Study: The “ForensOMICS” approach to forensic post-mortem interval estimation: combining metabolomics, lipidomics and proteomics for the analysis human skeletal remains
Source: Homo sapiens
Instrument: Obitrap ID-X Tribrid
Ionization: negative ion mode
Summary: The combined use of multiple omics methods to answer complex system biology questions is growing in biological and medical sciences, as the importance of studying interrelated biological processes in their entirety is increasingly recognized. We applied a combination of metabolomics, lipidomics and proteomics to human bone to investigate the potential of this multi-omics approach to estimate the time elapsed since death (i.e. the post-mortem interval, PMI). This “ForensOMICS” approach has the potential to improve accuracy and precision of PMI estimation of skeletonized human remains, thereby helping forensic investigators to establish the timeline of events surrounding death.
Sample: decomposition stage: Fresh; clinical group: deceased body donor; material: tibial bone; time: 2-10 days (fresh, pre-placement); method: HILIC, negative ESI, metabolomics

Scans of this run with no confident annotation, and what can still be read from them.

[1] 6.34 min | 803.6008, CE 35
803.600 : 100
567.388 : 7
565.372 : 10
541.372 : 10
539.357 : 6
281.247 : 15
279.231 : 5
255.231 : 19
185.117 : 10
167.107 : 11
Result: Assigned ions: 281.247 C18H33O2-, 255.231 C16H31O2-, 167.107 C10H15O2-. Best ion formula, uncertain: C48H83O9-.

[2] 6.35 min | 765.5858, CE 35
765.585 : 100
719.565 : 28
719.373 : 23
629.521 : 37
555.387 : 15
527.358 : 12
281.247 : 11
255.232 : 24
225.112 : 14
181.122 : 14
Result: Best ion formula, uncertain: C45H81O9-. A better scan would help confirm this. (p = 0.71)

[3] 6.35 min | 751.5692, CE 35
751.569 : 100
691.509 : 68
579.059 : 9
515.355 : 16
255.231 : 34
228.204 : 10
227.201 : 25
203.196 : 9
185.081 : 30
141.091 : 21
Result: Best ion formula, uncertain: C44H79O9-. A better scan would help confirm this. (p = 0.69)

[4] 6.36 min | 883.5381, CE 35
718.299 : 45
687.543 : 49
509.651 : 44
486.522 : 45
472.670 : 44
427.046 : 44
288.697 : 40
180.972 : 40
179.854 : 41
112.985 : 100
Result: Best ion formula, uncertain: C47H80O13P-. A better scan would help confirm this. Much of the strong signal is not assigned to this ion.

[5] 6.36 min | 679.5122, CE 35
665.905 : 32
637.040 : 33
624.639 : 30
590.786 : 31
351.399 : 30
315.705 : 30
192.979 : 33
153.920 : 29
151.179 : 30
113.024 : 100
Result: Best ion formula, uncertain: C40H71O8-. A better scan would help confirm this. Much of the strong signal is not assigned to this ion.

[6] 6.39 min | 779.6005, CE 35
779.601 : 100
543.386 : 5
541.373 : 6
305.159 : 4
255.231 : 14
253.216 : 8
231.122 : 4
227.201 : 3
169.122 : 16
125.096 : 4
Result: Main product ions: 541.373 C30H53O8-, 255.231 C16H31O2-, 253.216 C16H29O2-, 169.122 C10H17O2-. Best ion formula, uncertain: C46H83O9-.

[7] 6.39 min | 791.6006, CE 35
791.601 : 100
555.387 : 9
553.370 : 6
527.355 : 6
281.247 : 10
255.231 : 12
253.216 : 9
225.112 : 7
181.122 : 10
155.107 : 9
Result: Peaks explained: 555.387 C31H55O8-, 281.247 C18H33O2-, 255.231 C16H31O2-, 253.216 C16H29O2-, 181.122 C11H17O2-, 155.107 C9H15O2-. Best ion formula, uncertain: C47H83O9-. (p = 0.90)

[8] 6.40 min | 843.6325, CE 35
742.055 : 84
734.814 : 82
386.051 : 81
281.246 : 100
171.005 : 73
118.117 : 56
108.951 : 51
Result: Best ion formula, uncertain: C51H87O9-. A better scan would help confirm this. Much of the strong signal is not assigned to this ion.

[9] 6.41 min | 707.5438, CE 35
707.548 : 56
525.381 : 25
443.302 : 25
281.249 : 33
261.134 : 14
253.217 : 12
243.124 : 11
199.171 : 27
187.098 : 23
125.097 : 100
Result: Best ion formula, uncertain: C42H75O8-.

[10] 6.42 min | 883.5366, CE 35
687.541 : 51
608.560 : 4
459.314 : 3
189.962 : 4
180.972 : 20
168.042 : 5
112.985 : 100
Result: Best ion formula, uncertain: C47H80O13P-. A better scan would help confirm this. Much of the strong signal is not assigned to this ion.

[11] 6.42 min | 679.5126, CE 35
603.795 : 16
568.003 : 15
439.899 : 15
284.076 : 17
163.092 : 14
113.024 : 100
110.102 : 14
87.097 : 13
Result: Best ion formula, uncertain: C40H71O8-. Much of the strong signal is not assigned to this ion.

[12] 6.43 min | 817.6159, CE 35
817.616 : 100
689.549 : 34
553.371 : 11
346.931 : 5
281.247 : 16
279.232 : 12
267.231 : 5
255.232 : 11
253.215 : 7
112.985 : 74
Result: Best ion formula, uncertain: C49H85O9-. A better scan would help confirm this. (p = 0.87) The spectrum may be mixed.

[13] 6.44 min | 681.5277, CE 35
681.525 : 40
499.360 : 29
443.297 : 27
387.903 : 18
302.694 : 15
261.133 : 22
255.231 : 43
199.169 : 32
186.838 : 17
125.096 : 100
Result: Assigned ions: 499.360 C28H51O7-, 443.297 C24H43O7-, 261.133 C12H21O6-, 255.231 C16H31O2-, 199.169 C12H23O2-, 125.096 C8H13O-. Best ion formula, uncertain: C40H73O8-.

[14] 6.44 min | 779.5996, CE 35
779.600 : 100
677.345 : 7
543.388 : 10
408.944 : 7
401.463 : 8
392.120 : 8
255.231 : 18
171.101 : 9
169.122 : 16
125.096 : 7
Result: Best ion formula, uncertain: C46H83O9-. A better scan would help confirm this.

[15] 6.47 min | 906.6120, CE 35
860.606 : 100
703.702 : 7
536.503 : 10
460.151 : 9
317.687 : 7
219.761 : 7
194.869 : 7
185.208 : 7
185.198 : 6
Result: Neutral losses: CH2O2 to 860.606. Best ion formula, uncertain: C47H88NO15-. A better scan would help confirm this. (p = 0.70)

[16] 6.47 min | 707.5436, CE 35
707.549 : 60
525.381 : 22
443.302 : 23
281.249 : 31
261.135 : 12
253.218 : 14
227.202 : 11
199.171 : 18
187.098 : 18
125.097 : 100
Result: Fragment formulas: 281.249 C18H33O2-, 125.097 C8H13O-. Best ion formula, uncertain: C42H75O8-.

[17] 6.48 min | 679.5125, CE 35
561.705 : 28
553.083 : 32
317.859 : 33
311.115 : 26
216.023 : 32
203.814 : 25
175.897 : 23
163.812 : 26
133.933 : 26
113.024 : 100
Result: Fragments: 311.115 C15H19O7-, 113.024 C5H5O3-. Best ion formula, uncertain: C40H71O8-. Much of the strong signal is not assigned to this ion.

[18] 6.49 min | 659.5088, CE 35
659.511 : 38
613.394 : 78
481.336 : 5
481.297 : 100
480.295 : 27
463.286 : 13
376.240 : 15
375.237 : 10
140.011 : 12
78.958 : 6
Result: Main product ions: 481.336 C23H50N2O6P-, 375.237 C18H36N2O4P-, 140.011 C2H7NO4P-, 78.958 O3P-. Best ion formula, uncertain: C36H72N2O6P-. Much of the strong signal is not assigned to this ion. The spectrum may be mixed.

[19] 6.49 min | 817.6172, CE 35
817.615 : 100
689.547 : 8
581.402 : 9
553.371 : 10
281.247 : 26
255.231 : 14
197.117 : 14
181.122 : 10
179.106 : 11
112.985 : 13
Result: Fragment formulas: 281.247 C18H33O2-, 255.231 C16H31O2-, 197.117 C11H17O3-, 179.106 C11H15O2-. Best ion formula, uncertain: C49H85O9-.

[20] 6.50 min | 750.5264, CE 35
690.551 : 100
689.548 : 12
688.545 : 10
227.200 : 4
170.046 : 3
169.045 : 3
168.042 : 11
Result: Ion formula C39H77NO10P-; adduct and structure open. A better scan would help confirm this. The spectrum may be mixed.

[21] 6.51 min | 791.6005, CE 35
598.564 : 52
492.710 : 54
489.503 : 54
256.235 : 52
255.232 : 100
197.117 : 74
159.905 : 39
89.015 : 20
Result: Best ion formula, uncertain: C47H83O9-. A better scan would help confirm this. (p = 0.88)

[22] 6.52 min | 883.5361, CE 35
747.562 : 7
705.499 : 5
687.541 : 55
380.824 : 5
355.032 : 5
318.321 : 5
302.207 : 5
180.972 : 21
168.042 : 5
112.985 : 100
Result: Best ion formula, uncertain: C47H80O13P-. A better scan would help confirm this. Much of the strong signal is not assigned to this ion.

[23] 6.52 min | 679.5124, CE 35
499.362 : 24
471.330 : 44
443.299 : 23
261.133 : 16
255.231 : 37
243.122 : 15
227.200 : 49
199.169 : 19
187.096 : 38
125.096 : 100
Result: Fragments: 471.330 C26H47O7-, 227.200 C14H27O2-, 187.096 C9H15O4-, 125.096 C8H13O-. Best ion formula, uncertain: C40H71O8-.

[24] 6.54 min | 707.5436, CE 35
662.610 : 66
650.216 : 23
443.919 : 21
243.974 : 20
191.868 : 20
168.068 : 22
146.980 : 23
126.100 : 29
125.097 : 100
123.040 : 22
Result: Ion formula C42H75O8-; adduct and structure open. A better scan would help confirm this. Much of the strong signal is not assigned to this ion.

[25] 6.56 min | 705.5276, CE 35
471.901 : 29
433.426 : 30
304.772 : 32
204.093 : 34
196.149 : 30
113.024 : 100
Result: Best ion formula, uncertain: C42H73O8-.

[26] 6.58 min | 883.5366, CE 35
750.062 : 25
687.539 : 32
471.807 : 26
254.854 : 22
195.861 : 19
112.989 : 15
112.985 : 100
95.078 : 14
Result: Best ion formula, uncertain: C47H80O13P-. A better scan would help confirm this. Much of the strong signal is not assigned to this ion.

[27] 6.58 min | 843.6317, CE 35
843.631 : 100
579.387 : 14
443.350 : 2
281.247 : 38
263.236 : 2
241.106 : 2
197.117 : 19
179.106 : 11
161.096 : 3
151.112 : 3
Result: Peaks explained: 579.387 C33H55O8-, 281.247 C18H33O2-, 197.117 C11H17O3-, 179.106 C11H15O2-, 161.096 C11H13O-, 151.112 C10H15O-. Best ion formula, uncertain: C51H87O9-.

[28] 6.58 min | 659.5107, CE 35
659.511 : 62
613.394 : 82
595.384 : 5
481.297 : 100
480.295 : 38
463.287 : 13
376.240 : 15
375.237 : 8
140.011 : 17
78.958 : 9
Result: Main product ions: 140.011 C2H7NO4P-, 78.958 O3P-. Best ion formula, uncertain: C36H72N2O6P-. Much of the strong signal is not assigned to this ion. The spectrum may be mixed.

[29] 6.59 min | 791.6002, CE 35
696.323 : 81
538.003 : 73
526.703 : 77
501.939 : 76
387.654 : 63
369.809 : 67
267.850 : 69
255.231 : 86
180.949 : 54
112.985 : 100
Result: Best ion formula, uncertain: C47H83O9-. A better scan would help confirm this. Much of the strong signal is not assigned to this ion.

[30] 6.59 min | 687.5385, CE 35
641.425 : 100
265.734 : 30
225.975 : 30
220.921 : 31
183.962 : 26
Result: Likely inorganic or metal-containing ion. (p = 0.65) The spectrum may be mixed.

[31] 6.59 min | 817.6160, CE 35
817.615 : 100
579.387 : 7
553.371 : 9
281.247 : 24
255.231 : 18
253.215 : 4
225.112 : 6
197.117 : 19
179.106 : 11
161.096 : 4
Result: Fragments: 579.387 C33H55O8-, 553.371 C31H53O8-, 281.247 C18H33O2-, 255.231 C16H31O2-, 197.117 C11H17O3-, 179.106 C11H15O2-. Best ion formula, uncertain: C49H85O9-.

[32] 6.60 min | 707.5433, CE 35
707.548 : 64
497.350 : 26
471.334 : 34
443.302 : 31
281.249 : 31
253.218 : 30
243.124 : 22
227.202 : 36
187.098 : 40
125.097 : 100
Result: Main product ions: 471.334 C26H47O7-, 443.302 C24H43O7-, 281.249 C18H33O2-, 227.202 C14H27O2-, 187.098 C9H15O4-, 125.097 C8H13O-. Best ion formula, uncertain: C42H75O8-.

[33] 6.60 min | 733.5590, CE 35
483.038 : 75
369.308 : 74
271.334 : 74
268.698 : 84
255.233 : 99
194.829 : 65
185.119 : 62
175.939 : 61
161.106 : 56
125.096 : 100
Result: Best ion formula, uncertain: C44H77O8-. A better scan would help confirm this. Much of the strong signal is not assigned to this ion.

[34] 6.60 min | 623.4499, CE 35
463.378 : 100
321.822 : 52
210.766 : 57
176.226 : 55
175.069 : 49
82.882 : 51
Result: Ion formula C34H62F3O6-; adduct and structure open. Another ion of the same compound would help confirm this. Much of the strong signal is not assigned to this ion.
